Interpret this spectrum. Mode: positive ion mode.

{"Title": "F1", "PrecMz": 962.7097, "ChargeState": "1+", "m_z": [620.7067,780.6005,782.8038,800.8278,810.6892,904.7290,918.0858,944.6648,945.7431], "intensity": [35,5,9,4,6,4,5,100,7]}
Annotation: Tentative composition C52H100NO14+. A better scan would help confirm this. Some main peaks are unassigned, so the spectrum may be mixed. RT 3560 s.

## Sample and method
Source: Homo sapiens
Mass spectrometer: LTQ Orbitrap Velos
Material: Calu-3 2B4 cells
Treatment: MERS-CoV delta4b mutant infection
Time: 7 hours
Method: lipidomics, positive mode
Data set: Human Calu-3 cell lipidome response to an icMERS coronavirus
